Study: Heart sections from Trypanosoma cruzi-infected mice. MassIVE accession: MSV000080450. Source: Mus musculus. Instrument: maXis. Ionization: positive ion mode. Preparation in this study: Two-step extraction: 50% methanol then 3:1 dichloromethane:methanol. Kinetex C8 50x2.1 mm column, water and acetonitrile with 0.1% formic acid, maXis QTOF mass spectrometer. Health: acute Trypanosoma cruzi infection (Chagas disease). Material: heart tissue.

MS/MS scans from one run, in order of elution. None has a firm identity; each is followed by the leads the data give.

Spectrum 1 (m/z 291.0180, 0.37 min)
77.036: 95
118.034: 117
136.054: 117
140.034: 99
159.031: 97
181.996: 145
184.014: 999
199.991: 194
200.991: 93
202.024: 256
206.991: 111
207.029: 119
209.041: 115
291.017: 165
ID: Unassigned.

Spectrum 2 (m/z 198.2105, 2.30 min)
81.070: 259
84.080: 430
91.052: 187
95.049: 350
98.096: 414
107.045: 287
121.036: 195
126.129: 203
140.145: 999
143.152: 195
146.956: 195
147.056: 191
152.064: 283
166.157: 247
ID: Small ions: 140.145 C9H18N+, 126.129 C8H16N+.

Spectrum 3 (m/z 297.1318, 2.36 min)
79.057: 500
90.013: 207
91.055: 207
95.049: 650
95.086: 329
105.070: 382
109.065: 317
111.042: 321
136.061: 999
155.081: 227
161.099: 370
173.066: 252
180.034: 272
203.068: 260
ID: Tentative composition C15H21O6+. A better scan would help confirm this. Much of the strong signal is not assigned to this ion.

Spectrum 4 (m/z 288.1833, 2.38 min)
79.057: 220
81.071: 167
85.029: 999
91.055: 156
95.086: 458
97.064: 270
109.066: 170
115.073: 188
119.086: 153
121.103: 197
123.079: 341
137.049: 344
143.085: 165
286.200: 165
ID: Small ions: 95.086 C7H11+, 85.029 C4H5O2+, 81.071 C6H9+.

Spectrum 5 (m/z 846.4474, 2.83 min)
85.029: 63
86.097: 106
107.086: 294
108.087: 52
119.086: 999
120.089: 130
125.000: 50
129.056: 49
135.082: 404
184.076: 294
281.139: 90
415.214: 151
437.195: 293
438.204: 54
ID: Small ions: 135.082 C9H11O+, 119.086 C9H11+, 107.086 C8H11+, 86.097 C5H12N+, 85.029 C4H5O2+.

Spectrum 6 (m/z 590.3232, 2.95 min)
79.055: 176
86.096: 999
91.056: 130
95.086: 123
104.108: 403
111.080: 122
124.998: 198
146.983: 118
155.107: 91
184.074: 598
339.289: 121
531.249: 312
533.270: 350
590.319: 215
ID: Tentatively the lipid LPC 22:6 (C30H50NO7P, [M+Na]+). A better scan would help confirm this.
Peak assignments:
  79.055 C6H7+
  86.096 C5H12N+
  95.086 C7H11+
  104.108 C5H14NO+
  111.080 C7H11O+
  146.983 C2H5NaO4P+
  155.107 C9H15O2+
  531.249 C27H41NaO7P+
  590.319 C30H50NNaO7P+ precursor

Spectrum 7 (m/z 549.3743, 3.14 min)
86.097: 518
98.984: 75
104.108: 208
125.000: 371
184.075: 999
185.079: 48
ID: Small ions: 104.108 C5H14NO+, 86.097 C5H12N+.

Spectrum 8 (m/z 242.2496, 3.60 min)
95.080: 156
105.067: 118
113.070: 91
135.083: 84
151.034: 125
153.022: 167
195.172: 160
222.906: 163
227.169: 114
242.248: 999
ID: Tentative composition C15H32NO+. A better scan would help confirm this.

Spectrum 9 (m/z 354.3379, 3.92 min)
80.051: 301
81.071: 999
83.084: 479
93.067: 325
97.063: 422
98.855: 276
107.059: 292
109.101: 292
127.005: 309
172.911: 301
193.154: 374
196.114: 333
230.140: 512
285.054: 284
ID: Tentative composition C22H44NO2+.

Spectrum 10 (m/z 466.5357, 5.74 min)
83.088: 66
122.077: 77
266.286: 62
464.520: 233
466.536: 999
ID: The ion is C32H68N+.

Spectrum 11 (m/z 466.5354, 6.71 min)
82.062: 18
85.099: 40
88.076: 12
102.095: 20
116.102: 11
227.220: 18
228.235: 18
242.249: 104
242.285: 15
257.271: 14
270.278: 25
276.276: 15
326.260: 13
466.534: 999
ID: Tentative composition C32H68N+.

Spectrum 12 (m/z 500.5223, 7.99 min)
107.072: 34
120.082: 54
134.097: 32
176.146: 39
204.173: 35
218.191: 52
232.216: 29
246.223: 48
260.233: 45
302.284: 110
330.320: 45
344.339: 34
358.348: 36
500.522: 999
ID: Ranked ion formulas (unconfirmed): C35H66N+ 0.30. Small ions: 134.097 C9H12N+, 120.082 C8H10N+.

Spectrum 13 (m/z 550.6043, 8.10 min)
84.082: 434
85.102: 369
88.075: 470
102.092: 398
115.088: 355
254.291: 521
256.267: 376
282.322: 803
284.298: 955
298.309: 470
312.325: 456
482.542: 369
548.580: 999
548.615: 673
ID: Losses from the precursor: C5H8 to 482.542. Small ions: 88.075 C4H10NO+, 85.102 C6H13+, 84.082 C5H10N+.

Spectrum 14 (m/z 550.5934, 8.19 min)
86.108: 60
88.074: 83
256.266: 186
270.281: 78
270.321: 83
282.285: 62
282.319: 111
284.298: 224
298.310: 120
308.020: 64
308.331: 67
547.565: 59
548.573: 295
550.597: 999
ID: Tentative composition C37H76NO+.

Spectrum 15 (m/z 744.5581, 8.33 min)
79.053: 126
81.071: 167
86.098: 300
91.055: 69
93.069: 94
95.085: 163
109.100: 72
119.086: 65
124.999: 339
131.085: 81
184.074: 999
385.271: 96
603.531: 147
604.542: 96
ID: Tentative composition C41H79NO8P+. Likely class: Glycerophospholipids.
Peak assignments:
  81.071 C6H9+
  86.098 C5H12N+
  91.055 C7H7+
  93.069 C7H9+
  95.085 C7H11+
  109.100 C8H13+
  119.086 C9H11+
  131.085 C10H11+
  385.271 C18H42O6P+
  604.542 C35H75NO4P+

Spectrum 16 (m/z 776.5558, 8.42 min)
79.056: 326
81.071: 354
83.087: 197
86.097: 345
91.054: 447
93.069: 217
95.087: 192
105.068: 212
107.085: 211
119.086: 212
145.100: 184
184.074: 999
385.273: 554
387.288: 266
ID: Tentative composition C45H79NO7P+.
Peak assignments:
  81.071 C6H9+
  83.087 C6H11+
  86.097 C5H12N+
  91.054 C7H7+
  93.069 C7H9+
  95.087 C7H11+
  107.085 C8H11+
  119.086 C9H11+
  145.100 C11H13+
  387.288 C25H39O3+
